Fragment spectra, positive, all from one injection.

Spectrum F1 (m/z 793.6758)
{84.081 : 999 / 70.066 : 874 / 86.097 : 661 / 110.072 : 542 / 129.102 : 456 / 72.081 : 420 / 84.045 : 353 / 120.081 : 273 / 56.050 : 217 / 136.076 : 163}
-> Fragments with one fitting formula: 86.097 C5H12N+, 84.081 C5H10N+, 70.066 C4H8N+. Commonly read as 86.097 (leucine or isoleucine immonium), 84.081 (lysine or pipecolate immonium), 70.066 (proline immonium), though other structures fit. No formula scored well. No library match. Retention 368 s.

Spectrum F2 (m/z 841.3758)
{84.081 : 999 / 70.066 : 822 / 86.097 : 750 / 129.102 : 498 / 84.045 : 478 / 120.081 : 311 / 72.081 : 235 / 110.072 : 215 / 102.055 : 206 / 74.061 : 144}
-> Fragments with one fitting formula: 86.097 C5H12N+, 84.081 C5H10N+, 70.066 C4H8N+. Commonly read as 86.097 (leucine or isoleucine immonium), 84.081 (lysine or pipecolate immonium), 70.066 (proline immonium), though other structures fit. No formula scored well. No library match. Retention 371 s.

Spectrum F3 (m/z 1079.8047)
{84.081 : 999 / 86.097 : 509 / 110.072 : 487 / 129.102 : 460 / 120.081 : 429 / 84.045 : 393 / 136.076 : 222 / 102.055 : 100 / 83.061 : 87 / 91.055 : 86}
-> Fragments with one fitting formula: 110.072 C5H8N3+, 86.097 C5H12N+, 84.081 C5H10N+. Commonly read as 110.072 (histidine immonium), 86.097 (leucine or isoleucine immonium), 84.081 (lysine or pipecolate immonium), though other structures fit. No formula scored well. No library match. Retention 366 s.

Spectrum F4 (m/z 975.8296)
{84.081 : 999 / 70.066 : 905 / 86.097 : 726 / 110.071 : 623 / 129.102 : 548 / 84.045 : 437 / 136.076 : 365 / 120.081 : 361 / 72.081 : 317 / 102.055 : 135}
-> Fragments with one fitting formula: 86.097 C5H12N+, 84.081 C5H10N+, 70.066 C4H8N+. Commonly read as 86.097 (leucine or isoleucine immonium), 84.081 (lysine or pipecolate immonium), 70.066 (proline immonium), though other structures fit. No formula scored well. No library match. Retention 366 s.

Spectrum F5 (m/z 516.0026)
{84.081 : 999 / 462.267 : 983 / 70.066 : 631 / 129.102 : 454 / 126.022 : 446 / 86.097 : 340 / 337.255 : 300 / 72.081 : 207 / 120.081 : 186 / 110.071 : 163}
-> Fragments with one fitting formula: 86.097 C5H12N+, 84.081 C5H10N+, 70.066 C4H8N+. Commonly read as 86.097 (leucine or isoleucine immonium), 84.081 (lysine or pipecolate immonium), 70.066 (proline immonium), though other structures fit. No formula scored well. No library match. Retention 365 s.

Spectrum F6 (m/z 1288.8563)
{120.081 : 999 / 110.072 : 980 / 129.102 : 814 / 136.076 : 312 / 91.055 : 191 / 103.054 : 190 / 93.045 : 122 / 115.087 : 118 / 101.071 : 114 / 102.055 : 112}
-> Fragments with one fitting formula: 120.081 C8H10N+, 110.072 C5H8N3+, 91.055 C7H7+. Commonly read as 120.081 (phenylalanine immonium), 110.072 (histidine immonium), 91.055 (benzyl or tropylium), though other structures fit. No formula scored well. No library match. Retention 360 s.

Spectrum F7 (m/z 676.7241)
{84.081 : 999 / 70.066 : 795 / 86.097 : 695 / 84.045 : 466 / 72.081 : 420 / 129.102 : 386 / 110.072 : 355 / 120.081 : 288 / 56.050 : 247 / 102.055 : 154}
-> Fragments with one fitting formula: 86.097 C5H12N+, 84.081 C5H10N+, 70.066 C4H8N+. Commonly read as 86.097 (leucine or isoleucine immonium), 84.081 (lysine or pipecolate immonium), 70.066 (proline immonium), though other structures fit. No formula scored well. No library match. Retention 359 s.

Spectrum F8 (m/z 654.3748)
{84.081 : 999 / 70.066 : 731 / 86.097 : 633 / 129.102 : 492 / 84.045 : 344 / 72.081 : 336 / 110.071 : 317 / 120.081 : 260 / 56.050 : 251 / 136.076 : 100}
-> Fragments with one fitting formula: 86.097 C5H12N+, 84.081 C5H10N+, 70.066 C4H8N+. Commonly read as 86.097 (leucine or isoleucine immonium), 84.081 (lysine or pipecolate immonium), 70.066 (proline immonium), though other structures fit. No formula scored well. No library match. Retention 360 s.

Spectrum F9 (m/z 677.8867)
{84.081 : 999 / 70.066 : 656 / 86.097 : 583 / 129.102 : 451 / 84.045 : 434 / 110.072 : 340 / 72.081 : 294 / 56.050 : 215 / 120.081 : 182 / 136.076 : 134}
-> Fragments with one fitting formula: 86.097 C5H12N+, 84.081 C5H10N+, 70.066 C4H8N+. Commonly read as 86.097 (leucine or isoleucine immonium), 84.081 (lysine or pipecolate immonium), 70.066 (proline immonium), though other structures fit. No formula scored well. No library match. Retention 364 s.

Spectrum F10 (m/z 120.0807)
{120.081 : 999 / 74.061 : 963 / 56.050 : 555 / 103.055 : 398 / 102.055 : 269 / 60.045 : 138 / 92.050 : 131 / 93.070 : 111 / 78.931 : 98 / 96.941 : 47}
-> Precursor loses NH3 to 103.055, HCN to 93.070, C2H4 to 92.050. Ion formula C8H10N+; adduct and structure open. Retention 443 s.

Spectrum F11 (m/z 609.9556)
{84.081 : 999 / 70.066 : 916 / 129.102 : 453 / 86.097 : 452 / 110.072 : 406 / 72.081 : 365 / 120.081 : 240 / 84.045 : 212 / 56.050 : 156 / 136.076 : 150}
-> Fragments with one fitting formula: 129.102 C6H13N2O+, 84.081 C5H10N+, 70.066 C4H8N+. Commonly read as 84.081 (lysine or pipecolate immonium), 70.066 (proline immonium), though other structures fit. No formula scored well. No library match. Retention 366 s.

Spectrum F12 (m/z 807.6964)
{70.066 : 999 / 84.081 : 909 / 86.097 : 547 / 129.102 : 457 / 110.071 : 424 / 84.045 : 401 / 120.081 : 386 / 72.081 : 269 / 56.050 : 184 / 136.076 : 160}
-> Fragments with one fitting formula: 86.097 C5H12N+, 84.081 C5H10N+, 70.066 C4H8N+. Commonly read as 86.097 (leucine or isoleucine immonium), 84.081 (lysine or pipecolate immonium), 70.066 (proline immonium), though other structures fit. No formula scored well. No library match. Retention 369 s.

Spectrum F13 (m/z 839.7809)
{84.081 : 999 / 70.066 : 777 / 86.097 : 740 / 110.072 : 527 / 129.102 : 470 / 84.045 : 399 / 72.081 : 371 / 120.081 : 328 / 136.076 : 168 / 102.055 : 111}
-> Fragments with one fitting formula: 86.097 C5H12N+, 84.081 C5H10N+, 70.066 C4H8N+. Commonly read as 86.097 (leucine or isoleucine immonium), 84.081 (lysine or pipecolate immonium), 70.066 (proline immonium), though other structures fit. No formula scored well. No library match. Retention 364 s.

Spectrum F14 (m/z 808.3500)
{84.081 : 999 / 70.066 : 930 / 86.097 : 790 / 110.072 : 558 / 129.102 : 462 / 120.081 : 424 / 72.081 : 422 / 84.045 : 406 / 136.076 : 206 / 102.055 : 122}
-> Fragments with one fitting formula: 86.097 C5H12N+, 84.081 C5H10N+, 70.066 C4H8N+. Commonly read as 84.081 (lysine or pipecolate immonium), 70.066 (proline immonium), though other structures fit. No formula scored well. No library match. Retention 360 s.

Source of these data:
Organism or sample type: Golden Syrian hamster
Acquired on: Q Exactive Plus
Run details: treatment: antibiotics; health: infected with Leishmania donovani; method: C8 column, positive mode, Q Exactive Plus; material: gut
Dataset: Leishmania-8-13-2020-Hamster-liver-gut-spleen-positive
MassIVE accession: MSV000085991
